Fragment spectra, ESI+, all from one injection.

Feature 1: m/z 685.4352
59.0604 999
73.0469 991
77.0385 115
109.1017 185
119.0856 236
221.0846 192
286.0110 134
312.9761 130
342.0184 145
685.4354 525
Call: Small ions: 119.0856 C9H11+, 109.1017 C8H13+, 77.0385 C6H5+, 59.0604 C2H7N2+.

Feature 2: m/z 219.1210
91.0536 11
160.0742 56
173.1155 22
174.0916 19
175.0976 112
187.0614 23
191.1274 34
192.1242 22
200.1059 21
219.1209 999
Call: Neutral losses: CH2O2 to 173.1155. Small ions: 91.0536 C7H7+.

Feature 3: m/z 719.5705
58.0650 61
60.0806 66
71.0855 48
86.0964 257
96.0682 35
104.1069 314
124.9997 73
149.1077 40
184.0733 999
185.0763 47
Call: C39H80N2O7P+; most likely C39H79N2O7P as [M+H]+. No structure assigned. (p = 0.83).
Assigned peaks: 184.0733 = C5H15NO4P+; 149.1077 = C9H13N2+; 124.9997 = C2H6O4P+; 104.1069 = C5H14NO+; 86.0964 = C5H12N+; 71.0855 = C5H11+; 60.0806 = C3H10N+; 58.0650 = C3H8N+

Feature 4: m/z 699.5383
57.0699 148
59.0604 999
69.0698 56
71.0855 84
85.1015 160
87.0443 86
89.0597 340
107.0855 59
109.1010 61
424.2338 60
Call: Small ions: 109.1010 C8H13+, 107.0855 C8H11+, 89.0597 C4H9O2+, 87.0443 C4H7O2+, 85.1015 C6H13+, 71.0855 C5H11+, 69.0698 C5H9+, 59.0604 C2H7N2+, 57.0699 C4H9+. Possible markers: 89.0597 (polyethylene glycol unit).

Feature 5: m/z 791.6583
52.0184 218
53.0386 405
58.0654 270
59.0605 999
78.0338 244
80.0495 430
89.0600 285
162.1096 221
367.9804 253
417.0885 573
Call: Small ions: 89.0600 C4H9O2+, 80.0495 C5H6N+, 78.0338 C5H4N+, 59.0605 C2H7N2+, 58.0654 C3H8N+, 53.0386 C4H5+, 52.0184 C3H2N+. Possible markers: 89.0600 (polyethylene glycol unit).

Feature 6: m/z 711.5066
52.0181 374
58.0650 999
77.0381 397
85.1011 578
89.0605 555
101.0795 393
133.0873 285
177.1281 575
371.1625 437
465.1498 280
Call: Small ions: 85.1011 C6H13+, 77.0381 C6H5+, 58.0650 C3H8N+, 52.0181 C3H2N+.

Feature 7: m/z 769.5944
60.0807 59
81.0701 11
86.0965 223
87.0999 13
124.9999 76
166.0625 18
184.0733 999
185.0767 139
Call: Small ions: 86.0965 C5H12N+, 60.0807 C3H10N+.

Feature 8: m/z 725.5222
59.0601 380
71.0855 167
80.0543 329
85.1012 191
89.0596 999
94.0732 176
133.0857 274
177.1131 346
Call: Small ions: 133.0857 C6H13O3+, 89.0596 C4H9O2+, 85.1012 C6H13+, 71.0855 C5H11+, 59.0601 C2H7N2+. Possible markers: 133.0857 (polyethylene glycol unit), 89.0596 (polyethylene glycol unit).
